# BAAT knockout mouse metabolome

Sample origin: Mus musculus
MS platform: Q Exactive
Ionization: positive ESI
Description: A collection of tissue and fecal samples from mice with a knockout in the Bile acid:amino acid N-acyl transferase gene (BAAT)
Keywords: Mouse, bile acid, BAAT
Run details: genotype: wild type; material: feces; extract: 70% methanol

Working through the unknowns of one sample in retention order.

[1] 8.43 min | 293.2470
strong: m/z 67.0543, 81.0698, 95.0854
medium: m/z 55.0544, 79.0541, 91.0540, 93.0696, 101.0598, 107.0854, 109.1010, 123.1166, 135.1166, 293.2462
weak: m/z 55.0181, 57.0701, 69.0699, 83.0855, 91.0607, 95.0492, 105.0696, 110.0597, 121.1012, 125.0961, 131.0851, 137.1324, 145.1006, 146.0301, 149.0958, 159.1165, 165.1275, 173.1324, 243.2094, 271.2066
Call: Tentatively the lipid FA 18:3 methyl ester (C19H32O2, [M+H]+).
Peaks: m/z 293.2462 C19H33O2+ (precursor); m/z 243.2094 C18H27+ (CH6O2 lost); m/z 165.1275 C11H17O+ (C8H16O lost); m/z 159.1165 C12H15+ (C7H18O2 lost); m/z 149.0958 C10H13O+ (C9H20O lost); m/z 145.1006 C11H13+ (C8H20O2 lost); m/z 137.1324 C10H17+ (C9H16O2 lost); m/z 135.1166 C10H15+ (C9H18O2 lost); m/z 131.0851 C10H11+ (C9H22O2 lost); m/z 125.0961 C8H13O+ (C11H20O lost); m/z 123.1166 C9H15+ (C10H18O2 lost); m/z 121.1012 C9H13+ (C10H20O2 lost); m/z 109.1010 C8H13+ (C11H20O2 lost); m/z 107.0854 C8H11+ (C11H22O2 lost); m/z 105.0696 C8H9+ (C11H24O2 lost); m/z 101.0598 C5H9O2+ (C14H24 lost); m/z 95.0854 C7H11+ (C12H22O2 lost); m/z 95.0492 C6H7O+ (C13H26O lost); m/z 93.0696 C7H9+; m/z 91.0540 C7H7+; m/z 83.0855 C6H11+; m/z 81.0698 C6H9+; m/z 79.0541 C6H7+; m/z 69.0699 C5H9+; m/z 67.0543 C5H7+; m/z 57.0701 C4H9+; m/z 55.0544 C4H7+; m/z 55.0181 C3H3O+

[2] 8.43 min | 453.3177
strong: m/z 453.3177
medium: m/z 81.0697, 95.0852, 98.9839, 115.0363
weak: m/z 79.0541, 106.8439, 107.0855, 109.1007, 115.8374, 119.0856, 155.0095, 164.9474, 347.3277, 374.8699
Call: Ion C24H46NaO6+, likely [M+Na]+ of C24H46O6; structure open. Likely class: Fatty Acyls.
Ranked candidates for C24H46O6 [M+Na]+: 13% 3-(2,3-dihydroxypropoxy)-1,2-dihydroxyhenicos-12-en-4-one, CCCCCCCCC=CCCCCCCCC(=O)C(OCC(O)CO)C(O)CO; 6% 1,3-dihydroxypropan-2-yl (3R)-3-acetyloxynonadecanoate, CCCCCCCCCCCCCCCCC(CC(=O)OC(CO)CO)OC(C)=O; 4% CCC(C)CCCCCCCCCCCCC(CC(=O)OC(CO)CO)OC(C)=O; 77% none of these
Peaks: m/z 453.3177 C24H46NaO6+ (precursor); m/z 347.3277 C22H44NaO+ (C2H2O5 lost); m/z 119.0856 C9H11+; m/z 115.0363 C3H8NaO3+; m/z 109.1007 C8H13+; m/z 107.0855 C8H11+; m/z 95.0852 C7H11+; m/z 81.0697 C6H9+; m/z 79.0541 C6H7+

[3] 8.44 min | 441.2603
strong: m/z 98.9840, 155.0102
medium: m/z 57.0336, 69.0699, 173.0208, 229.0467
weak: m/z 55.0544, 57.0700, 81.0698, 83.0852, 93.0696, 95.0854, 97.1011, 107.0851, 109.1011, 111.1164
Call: Tentatively the lipid LPG O-14:1 (C20H41O8P, [M+H]+).
Peaks: m/z 229.0467 C6H14O7P+; m/z 173.0208 C3H10O6P+; m/z 155.0102 C3H8O5P+; m/z 111.1164 C8H15+; m/z 109.1011 C8H13+; m/z 107.0851 C8H11+; m/z 98.9840 H4O4P+; m/z 97.1011 C7H13+; m/z 95.0854 C7H11+; m/z 93.0696 C7H9+; m/z 83.0852 C6H11+; m/z 81.0698 C6H9+; m/z 69.0699 C5H9+; m/z 57.0700 C4H9+; m/z 57.0336 C3H5O+; m/z 55.0544 C4H7+
